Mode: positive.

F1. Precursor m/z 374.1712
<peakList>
  <peak m_z="374.1747" relInt="143" label="C19H24N3O5+ precursor"/>
  <peak m_z="330.1811" relInt="587" label="C18H24N3O3+ loss of CO2"/>
  <peak m_z="271.1075" relInt="255" label="C15H15N2O3+ loss of C4H9NO2"/>
  <peak m_z="194.0812" relInt="161" label="C10H12NO3+ loss of C9H12N2O2"/>
  <peak m_z="176.0704" relInt="214" label="C10H10NO2+ loss of C9H14N2O3"/>
  <peak m_z="164.0707" relInt="112" label="C9H10NO2+"/>
  <peak m_z="133.0648" relInt="98" label="C9H9O+"/>
  <peak m_z="105.0703" relInt="166" label="C8H9+"/>
  <peak m_z="95.0609" relInt="1000" label="C5H7N2+"/>
  <peak m_z="91.0547" relInt="89" label="C7H7+"/>
</peakList>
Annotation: Best ion formula, uncertain: C19H24N3O5+. Collision energy 27.5.

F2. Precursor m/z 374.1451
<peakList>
  <peak m_z="159.0288" relInt="144" label="C6H7O5+"/>
  <peak m_z="145.0498" relInt="159" label="C6H9O4+"/>
  <peak m_z="127.0391" relInt="452" label="C6H7O3+"/>
  <peak m_z="109.0287" relInt="198" label="C6H5O2+"/>
  <peak m_z="105.0188" relInt="359" label="C3H5O4+"/>
  <peak m_z="97.0290" relInt="170" label="C5H5O2+"/>
  <peak m_z="91.0548" relInt="1000" label="C7H7+"/>
  <peak m_z="87.0084" relInt="196" label="C3H3O3+"/>
  <peak m_z="85.0291" relInt="574" label="C4H5O2+"/>
  <peak m_z="69.0344" relInt="161" label="C4H5O+"/>
</peakList>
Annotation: [M+NH4]+ of C16H20O9; a weak lead is O=C(O)CC(=O)OCC1OC(OCc2ccccc2)C(O)C(O)C1O or something close to it. Collision energy 27.5.
Ranked candidates for C16H20O9 [M+NH4]+: O=C(O)CC(=O)OCC1OC(OCc2ccccc2)C(O)C(O)C1O: 0.55; not listed: 0.45

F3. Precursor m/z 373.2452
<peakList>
  <peak m_z="373.2448" relInt="1000" label="C17H33N4O5+ precursor"/>
  <peak m_z="355.2337" relInt="92" label="C17H31N4O4+ loss of H2O"/>
  <peak m_z="337.2227" relInt="26"/>
  <peak m_z="197.1399" relInt="274" label="C9H17N4O+ loss of C8H16O4"/>
  <peak m_z="143.1181" relInt="36" label="C7H15N2O+"/>
  <peak m_z="125.0712" relInt="27" label="C6H9N2O+"/>
  <peak m_z="114.0917" relInt="147" label="C6H12NO+"/>
  <peak m_z="84.0564" relInt="41" label="C3H6N3+"/>
  <peak m_z="72.0816" relInt="36" label="C4H10N+"/>
  <peak m_z="70.0661" relInt="25" label="C4H8N+"/>
</peakList>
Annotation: Best ion formula, uncertain: C17H33N4O5+. Collision energy 27.5.

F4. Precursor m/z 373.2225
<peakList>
  <peak m_z="251.1999" relInt="384"/>
  <peak m_z="233.1904" relInt="498" label="C16H25O+ loss of C3H8O6"/>
  <peak m_z="205.1951" relInt="503" label="C15H25+ loss of C4H8O7"/>
  <peak m_z="135.1170" relInt="487" label="C10H15+"/>
  <peak m_z="123.1169" relInt="371" label="C9H15+"/>
  <peak m_z="121.1014" relInt="623" label="C9H13+"/>
  <peak m_z="109.1016" relInt="839" label="C8H13+"/>
  <peak m_z="95.0861" relInt="745" label="C7H11+"/>
  <peak m_z="81.0706" relInt="1000" label="C6H9+"/>
  <peak m_z="67.0552" relInt="525" label="C5H7+"/>
</peakList>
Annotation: C19H33O7+; most likely C19H32O7 as [M+H]+. No structure assigned. Collision energy 27.5.

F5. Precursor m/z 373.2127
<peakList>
  <peak m_z="373.2122" relInt="811" label="C21H29N2O4+ precursor"/>
  <peak m_z="329.2223" relInt="145" label="C20H29N2O2+ loss of CO2"/>
  <peak m_z="298.1808" relInt="37"/>
  <peak m_z="202.1466" relInt="308" label="C13H18N2+•"/>
  <peak m_z="201.1387" relInt="54" label="C13H17N2+ loss of C8H12O4"/>
  <peak m_z="171.1042" relInt="331" label="C12H13N+•"/>
  <peak m_z="170.0965" relInt="1000" label="C12H12N+"/>
  <peak m_z="158.0963" relInt="34"/>
  <peak m_z="144.0809" relInt="273" label="C10H10N+"/>
</peakList>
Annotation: C21H29N2O4+; most likely C21H28N2O4 as [M+H]+. No structure assigned. Collision energy 27.5.

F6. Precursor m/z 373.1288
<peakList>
  <peak m_z="373.1270" relInt="490" label="C20H21O7+ precursor"/>
  <peak m_z="355.1178" relInt="1000" label="C20H19O6+ loss of H2O"/>
  <peak m_z="337.1081" relInt="187" label="C20H17O5+ loss of 2 H2O"/>
  <peak m_z="280.0736" relInt="163" label="C17H12O4+•"/>
  <peak m_z="263.0701" relInt="273" label="C17H11O3+ loss of C3H10O4"/>
  <peak m_z="235.0758" relInt="281" label="C16H11O2+ loss of C4H10O5"/>
  <peak m_z="207.0805" relInt="157" label="C15H11O+ loss of C5H10O6"/>
  <peak m_z="201.0542" relInt="350" label="C12H9O3+ loss of C8H12O4"/>
  <peak m_z="173.0597" relInt="166" label="C11H9O2+"/>
  <peak m_z="167.0701" relInt="272" label="C9H11O3+"/>
</peakList>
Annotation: C20H21O7+; most likely C20H20O7 as [M+H]+. No structure assigned. Collision energy 27.5.

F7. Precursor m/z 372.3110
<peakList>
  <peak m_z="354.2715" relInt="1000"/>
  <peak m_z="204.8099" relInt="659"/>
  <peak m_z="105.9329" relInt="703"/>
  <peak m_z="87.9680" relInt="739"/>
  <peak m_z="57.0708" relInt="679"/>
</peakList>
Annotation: Composition C21H42NO4+; not identified further. Much of the strong signal is not assigned to this ion. Collision energy 27.5.

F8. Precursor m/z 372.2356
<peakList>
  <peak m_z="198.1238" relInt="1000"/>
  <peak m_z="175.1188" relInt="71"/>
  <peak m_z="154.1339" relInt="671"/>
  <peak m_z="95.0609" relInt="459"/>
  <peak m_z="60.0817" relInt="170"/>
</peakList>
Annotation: By mass alone: 154.1339 C8H16N3+, 95.0609 C5H7N2+. No formula scored well. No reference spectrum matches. Collision energy 27.5.

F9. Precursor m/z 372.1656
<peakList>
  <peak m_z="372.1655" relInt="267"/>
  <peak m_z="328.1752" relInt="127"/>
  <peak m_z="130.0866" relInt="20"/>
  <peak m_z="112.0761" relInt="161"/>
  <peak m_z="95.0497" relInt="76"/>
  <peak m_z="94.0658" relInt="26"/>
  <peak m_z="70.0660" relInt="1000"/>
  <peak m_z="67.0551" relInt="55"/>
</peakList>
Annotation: Mass differences fit CO2 to 328.1752. By mass alone: 112.0761 C6H10NO+, 95.0497 C6H7O+. No formula scored well. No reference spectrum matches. Collision energy 27.5.

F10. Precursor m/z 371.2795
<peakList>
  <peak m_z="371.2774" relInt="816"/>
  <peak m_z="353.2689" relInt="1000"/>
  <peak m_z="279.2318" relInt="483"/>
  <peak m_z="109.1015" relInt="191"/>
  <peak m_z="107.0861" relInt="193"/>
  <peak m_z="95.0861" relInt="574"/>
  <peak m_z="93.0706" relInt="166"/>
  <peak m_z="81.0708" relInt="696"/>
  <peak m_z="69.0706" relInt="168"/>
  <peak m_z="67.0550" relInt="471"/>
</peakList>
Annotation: Mass differences fit H2O to 353.2689. By mass alone: 109.1015 C8H13+, 107.0861 C8H11+, 95.0861 C7H11+, 93.0706 C7H9+. No formula scored well. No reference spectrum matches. Collision energy 27.5.

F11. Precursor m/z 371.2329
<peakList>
  <peak m_z="371.2328" relInt="1000" label="C22H31N2O3+ precursor"/>
  <peak m_z="336.1159" relInt="102"/>
  <peak m_z="202.1465" relInt="426" label="C13H18N2+•"/>
  <peak m_z="201.1390" relInt="40" label="C13H17N2+ loss of C9H14O3"/>
  <peak m_z="171.1042" relInt="369" label="C12H13N+•"/>
  <peak m_z="170.0964" relInt="1000" label="C12H12N+"/>
  <peak m_z="144.0809" relInt="250" label="C10H10N+"/>
</peakList>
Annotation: Best ion formula, uncertain: C22H31N2O3+. Collision energy 27.5.

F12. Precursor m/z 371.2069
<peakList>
  <peak m_z="371.2061" relInt="913" label="C19H31O7+ precursor"/>
  <peak m_z="203.1797" relInt="912" label="C15H23+ loss of C4H8O7"/>
  <peak m_z="133.1014" relInt="823" label="C10H13+"/>
  <peak m_z="121.1016" relInt="704" label="C9H13+"/>
  <peak m_z="109.1017" relInt="604" label="C8H13+"/>
  <peak m_z="107.0862" relInt="594" label="C8H11+"/>
  <peak m_z="95.0862" relInt="974" label="C7H11+"/>
  <peak m_z="93.0705" relInt="575" label="C7H9+"/>
  <peak m_z="81.0707" relInt="1000" label="C6H9+"/>
  <peak m_z="67.0552" relInt="646" label="C5H7+"/>
</peakList>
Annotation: C19H31O7+; most likely C19H30O7 as [M+H]+. No structure assigned. Collision energy 27.5.

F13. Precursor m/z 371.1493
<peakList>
  <peak m_z="371.1494" relInt="870" label="C21H23O6+ precursor"/>
  <peak m_z="353.1383" relInt="481" label="C21H21O5+ loss of H2O"/>
  <peak m_z="341.1385" relInt="433" label="C20H21O5+ loss of CH2O"/>
  <peak m_z="261.0911" relInt="208" label="C18H13O2+ loss of C3H10O4"/>
  <peak m_z="249.0908" relInt="235" label="C17H13O2+ loss of C4H10O4"/>
  <peak m_z="247.0968" relInt="215" label="C14H15O4+ loss of C7H8O2"/>
  <peak m_z="217.0859" relInt="894" label="C13H13O3+ loss of C8H10O3"/>
  <peak m_z="167.0701" relInt="319" label="C9H11O3+"/>
  <peak m_z="159.0805" relInt="260" label="C11H11O+"/>
  <peak m_z="137.0599" relInt="1000" label="C8H9O2+"/>
</peakList>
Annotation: [M+H-H2O]+ of C21H24O7; probably Medioresil, COc1cc(C2OCC3C(c4cc(OC)c(O)c(OC)c4)OCC23)ccc1O or a near isomer. Collision energy 27.5.
Ranked candidates for C21H24O7 [M+H-H2O]+: Medioresil, COc1cc(C2OCC3C(c4cc(OC)c(O)c(OC)c4)OCC23)ccc1O: 0.50; not listed: 0.50

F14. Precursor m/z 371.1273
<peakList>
  <peak m_z="371.1259" relInt="515" label="C16H23N2O6S+ precursor"/>
  <peak m_z="242.0479" relInt="51" label="C10H12NO4S+ loss of C6H11NO2"/>
  <peak m_z="170.0271" relInt="795" label="C7H8NO2S+"/>
  <peak m_z="163.0391" relInt="89" label="C9H7O3+"/>
  <peak m_z="147.0441" relInt="41" label="C9H7O2+"/>
  <peak m_z="138.0551" relInt="459" label="C7H8NO2+"/>
  <peak m_z="130.0865" relInt="1000" label="C6H12NO2+"/>
  <peak m_z="72.0817" relInt="81" label="C4H10N+"/>
  <peak m_z="70.0660" relInt="345" label="C4H8N+"/>
  <peak m_z="67.0549" relInt="40" label="C5H7+"/>
</peakList>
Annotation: Best ion formula, uncertain: C16H23N2O6S+. Collision energy 27.5.

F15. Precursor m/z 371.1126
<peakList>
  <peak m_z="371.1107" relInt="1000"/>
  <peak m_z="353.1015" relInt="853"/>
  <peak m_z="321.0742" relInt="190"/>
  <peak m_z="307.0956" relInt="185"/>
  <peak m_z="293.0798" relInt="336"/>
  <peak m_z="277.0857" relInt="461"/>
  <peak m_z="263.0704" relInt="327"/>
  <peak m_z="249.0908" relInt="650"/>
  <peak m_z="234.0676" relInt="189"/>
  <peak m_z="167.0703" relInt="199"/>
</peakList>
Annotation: Mass differences fit H2O to 353.1015. No formula scored well. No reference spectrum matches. Collision energy 27.5.

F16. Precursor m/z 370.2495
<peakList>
  <peak m_z="370.2491" relInt="916" label="C22H32N3O2+ precursor"/>
  <peak m_z="289.1071" relInt="23"/>
  <peak m_z="202.1466" relInt="387" label="C13H18N2+•"/>
  <peak m_z="201.1389" relInt="45" label="C13H17N2+ loss of C9H15NO2"/>
  <peak m_z="171.1043" relInt="339" label="C12H13N+•"/>
  <peak m_z="170.0965" relInt="1000" label="C12H12N+"/>
  <peak m_z="144.0810" relInt="251" label="C10H10N+"/>
  <peak m_z="97.0652" relInt="25"/>
</peakList>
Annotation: Best ion formula, uncertain: C22H32N3O2+. Collision energy 27.5.

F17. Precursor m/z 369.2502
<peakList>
  <peak m_z="369.2500" relInt="1000" label="C18H33N4O4+ precursor"/>
  <peak m_z="351.2394" relInt="703" label="C18H31N4O3+ loss of H2O"/>
  <peak m_z="337.2238" relInt="226" label="C17H29N4O3+ loss of CH4O"/>
  <peak m_z="197.1399" relInt="867" label="C9H17N4O+ loss of C9H16O3"/>
  <peak m_z="123.0444" relInt="47" label="C7H7O2+"/>
  <peak m_z="119.0857" relInt="43" label="C9H11+"/>
  <peak m_z="114.0917" relInt="487" label="C6H12NO+"/>
  <peak m_z="93.0704" relInt="46" label="C7H9+"/>
  <peak m_z="84.0564" relInt="148" label="C3H6N3+"/>
  <peak m_z="72.0816" relInt="64" label="C4H10N+"/>
</peakList>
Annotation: Best ion formula, uncertain: C18H33N4O4+. Collision energy 27.5.

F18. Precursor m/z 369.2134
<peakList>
  <peak m_z="369.2133" relInt="1000" label="C17H29N4O5+ precursor"/>
  <peak m_z="263.1754" relInt="87" label="C15H23N2O2+ loss of C2H6N2O3"/>
  <peak m_z="250.1438" relInt="53" label="C14H20NO3+ loss of C3H9N3O2"/>
  <peak m_z="249.1598" relInt="58" label="C14H21N2O2+ loss of C3H8N2O3"/>
  <peak m_z="232.1332" relInt="52" label="C14H18NO2+ loss of C3H11N3O3"/>
  <peak m_z="221.1648" relInt="88" label="C13H21N2O+ loss of C4H8N2O4"/>
  <peak m_z="204.1384" relInt="205" label="C13H18NO+ loss of C4H11N3O4"/>
  <peak m_z="114.0917" relInt="421" label="C6H12NO+"/>
  <peak m_z="72.0816" relInt="73" label="C4H10N+"/>
  <peak m_z="72.0452" relInt="45" label="C3H6NO+"/>
</peakList>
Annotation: Best ion formula, uncertain: C17H29N4O5+. Collision energy 27.5.

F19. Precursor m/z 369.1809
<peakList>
  <peak m_z="369.1789" relInt="122" label="C21H25N2O4+ precursor"/>
  <peak m_z="337.1545" relInt="684" label="C20H21N2O3+ loss of CH4O"/>
  <peak m_z="320.1280" relInt="159" label="C20H18NO3+ loss of CH7NO"/>
  <peak m_z="281.0810" relInt="131" label="C17H13O4+ loss of C4H12N2"/>
  <peak m_z="266.0814" relInt="225" label="C16H12NO3+ loss of C5H13NO"/>
  <peak m_z="251.0702" relInt="1000" label="C16H11O3+ loss of C5H14N2O"/>
  <peak m_z="249.0542" relInt="140"/>
  <peak m_z="223.0755" relInt="231" label="C15H11O2+ loss of C6H14N2O2"/>
  <peak m_z="72.0816" relInt="379" label="C4H10N+"/>
  <peak m_z="70.0660" relInt="320" label="C4H8N+"/>
</peakList>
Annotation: Best ion formula, uncertain: C21H25N2O4+. Collision energy 27.5.

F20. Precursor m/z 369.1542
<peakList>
  <peak m_z="369.1512" relInt="62" label="C18H25O8+ precursor"/>
  <peak m_z="207.1017" relInt="1000" label="C12H15O3+ loss of C6H10O5"/>
  <peak m_z="179.1067" relInt="67" label="C11H15O2+ loss of C7H10O6"/>
  <peak m_z="175.0755" relInt="695" label="C11H11O2+ loss of C7H14O6"/>
  <peak m_z="165.0548" relInt="64" label="C9H9O3+"/>
  <peak m_z="150.0312" relInt="53"/>
  <peak m_z="147.0806" relInt="158" label="C10H11O+"/>
  <peak m_z="137.0597" relInt="111" label="C8H9O2+"/>
  <peak m_z="119.0860" relInt="39"/>
  <peak m_z="72.0816" relInt="39"/>
</peakList>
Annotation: C18H25O8+; most likely C18H24O8 as [M+H]+. No structure assigned. Collision energy 27.5.

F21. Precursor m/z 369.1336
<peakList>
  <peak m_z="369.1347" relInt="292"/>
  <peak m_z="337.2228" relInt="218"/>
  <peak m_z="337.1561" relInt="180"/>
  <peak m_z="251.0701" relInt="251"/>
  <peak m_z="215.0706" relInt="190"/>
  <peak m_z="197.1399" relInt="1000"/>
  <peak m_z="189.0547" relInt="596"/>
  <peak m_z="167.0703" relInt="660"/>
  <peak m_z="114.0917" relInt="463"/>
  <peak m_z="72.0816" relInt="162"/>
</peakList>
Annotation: By mass alone: 114.0917 C6H12NO+. No formula scored well. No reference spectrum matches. Collision energy 27.5.

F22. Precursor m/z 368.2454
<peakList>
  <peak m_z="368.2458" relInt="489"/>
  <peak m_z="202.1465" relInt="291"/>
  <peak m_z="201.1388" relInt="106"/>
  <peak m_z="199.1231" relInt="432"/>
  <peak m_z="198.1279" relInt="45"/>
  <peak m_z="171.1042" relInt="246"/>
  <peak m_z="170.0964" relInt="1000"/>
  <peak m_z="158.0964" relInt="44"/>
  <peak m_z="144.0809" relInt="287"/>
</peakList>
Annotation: By mass alone: 144.0809 C10H10N+. No formula scored well. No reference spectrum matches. Collision energy 27.5.

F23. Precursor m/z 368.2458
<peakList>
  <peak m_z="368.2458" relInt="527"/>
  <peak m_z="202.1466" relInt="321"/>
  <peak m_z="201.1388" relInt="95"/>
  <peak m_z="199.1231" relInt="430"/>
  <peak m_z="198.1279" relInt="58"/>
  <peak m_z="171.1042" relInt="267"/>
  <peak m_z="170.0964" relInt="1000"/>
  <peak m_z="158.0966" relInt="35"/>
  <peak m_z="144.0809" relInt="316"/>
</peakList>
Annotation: By mass alone: 144.0809 C10H10N+. No formula scored well. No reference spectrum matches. Collision energy 27.5.

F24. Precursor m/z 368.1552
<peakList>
  <peak m_z="132.1021" relInt="791" label="C6H14NO2+"/>
  <peak m_z="86.0971" relInt="1000" label="C5H12N+"/>
</peakList>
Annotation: Best ion formula, uncertain: C14H26NO10+. Collision energy 27.5.

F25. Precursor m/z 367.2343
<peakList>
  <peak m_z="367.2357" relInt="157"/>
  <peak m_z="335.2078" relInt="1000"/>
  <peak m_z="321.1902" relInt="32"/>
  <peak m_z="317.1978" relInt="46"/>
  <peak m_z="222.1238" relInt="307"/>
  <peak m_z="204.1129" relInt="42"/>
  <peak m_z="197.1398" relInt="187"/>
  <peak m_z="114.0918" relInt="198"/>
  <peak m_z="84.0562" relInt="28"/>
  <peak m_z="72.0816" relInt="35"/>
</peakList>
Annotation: Mass differences fit CH4O to 335.2078. Formula candidates: C18H31N4O4+ (86% of fragment height). Top candidate: [M+H]+ of C18H30N4O4. Under C18H31N4O4+: assigned ions: 335.2078 C17H27N4O3+, 317.1978 C17H25N4O2+, 222.1238 C11H16N3O2+, 204.1129 C11H14N3O+, 197.1398 C9H17N4O+, 114.0918 C6H12NO+. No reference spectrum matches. Collision energy 27.5.

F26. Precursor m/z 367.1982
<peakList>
  <peak m_z="367.1977" relInt="1000" label="C17H27N4O5+ precursor"/>
  <peak m_z="339.2023" relInt="23" label="C16H27N4O4+ loss of CO"/>
  <peak m_z="321.1922" relInt="22" label="C16H25N4O3+ loss of CH2O2"/>
  <peak m_z="308.1606" relInt="46" label="C15H22N3O4+ loss of C2H5NO"/>
  <peak m_z="254.1134" relInt="83" label="C11H16N3O4+ loss of C6H11NO"/>
  <peak m_z="197.1398" relInt="243" label="C9H17N4O+ loss of C8H10O4"/>
  <peak m_z="138.1025" relInt="21" label="C7H12N3+"/>
  <peak m_z="114.0917" relInt="158" label="C6H12NO+"/>
  <peak m_z="84.0564" relInt="63" label="C3H6N3+"/>
  <peak m_z="72.0816" relInt="29" label="C4H10N+"/>
</peakList>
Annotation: Best ion formula, uncertain: C17H27N4O5+. Collision energy 27.5.

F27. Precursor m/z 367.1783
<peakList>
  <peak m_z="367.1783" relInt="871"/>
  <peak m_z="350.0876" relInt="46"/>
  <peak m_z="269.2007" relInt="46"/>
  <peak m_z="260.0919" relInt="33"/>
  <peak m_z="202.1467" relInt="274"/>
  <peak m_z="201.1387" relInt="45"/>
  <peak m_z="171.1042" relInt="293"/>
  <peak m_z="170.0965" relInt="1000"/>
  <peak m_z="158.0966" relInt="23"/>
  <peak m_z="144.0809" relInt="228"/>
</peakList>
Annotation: By mass alone: 170.0965 C12H12N+, 144.0809 C10H10N+. Formula candidates: C23H24N2NaO+ (85% of fragment height). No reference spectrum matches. Collision energy 27.5.

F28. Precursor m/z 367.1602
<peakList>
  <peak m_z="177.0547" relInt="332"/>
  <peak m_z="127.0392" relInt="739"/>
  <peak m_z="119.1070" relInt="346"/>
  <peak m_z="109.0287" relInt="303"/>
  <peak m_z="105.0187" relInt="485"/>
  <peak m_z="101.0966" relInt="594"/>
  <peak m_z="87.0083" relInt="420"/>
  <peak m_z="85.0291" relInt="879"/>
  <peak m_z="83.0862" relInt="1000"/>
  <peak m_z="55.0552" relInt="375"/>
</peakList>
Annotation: By mass alone: 127.0392 C6H7O3+, 119.1070 C6H15O2+, 109.0287 C6H5O2+, 105.0187 C3H5O4+, 101.0966 C6H13O+, 87.0083 C3H3O3+, 85.0291 C4H5O2+, 83.0862 C6H11+. No formula scored well. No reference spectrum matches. Collision energy 27.5.

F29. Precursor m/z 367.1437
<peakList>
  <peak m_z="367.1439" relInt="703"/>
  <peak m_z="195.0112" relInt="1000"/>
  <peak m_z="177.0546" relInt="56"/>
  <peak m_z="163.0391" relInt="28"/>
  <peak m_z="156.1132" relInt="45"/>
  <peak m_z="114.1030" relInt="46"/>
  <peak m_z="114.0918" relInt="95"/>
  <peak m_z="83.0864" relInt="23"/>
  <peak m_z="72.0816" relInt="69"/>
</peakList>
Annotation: By mass alone: 114.0918 C6H12NO+. Formula candidates: C16H23N4O4S+ (81% of fragment height). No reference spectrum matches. Collision energy 27.5.

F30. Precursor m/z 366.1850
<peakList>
  <peak m_z="366.1847" relInt="495" label="C18H28N3O3S+ precursor"/>
  <peak m_z="349.1574" relInt="53"/>
  <peak m_z="293.0966" relInt="35"/>
  <peak m_z="276.0688" relInt="42"/>
  <peak m_z="204.9958" relInt="60"/>
  <peak m_z="116.0533" relInt="399" label="C5H10NS+"/>
  <peak m_z="100.0763" relInt="1000" label="C5H10NO+"/>
  <peak m_z="88.0222" relInt="184" label="C3H6NS+"/>
  <peak m_z="72.0816" relInt="72" label="C4H10N+"/>
  <peak m_z="72.0453" relInt="301" label="C3H6NO+"/>
</peakList>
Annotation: C18H28N3O3S+; most likely C18H27N3O3S as [M+H]+. No structure assigned. Collision energy 27.5.

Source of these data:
Species named by the depositors: Selaginella moellendorffii
Instrument: Q Exactive
Project: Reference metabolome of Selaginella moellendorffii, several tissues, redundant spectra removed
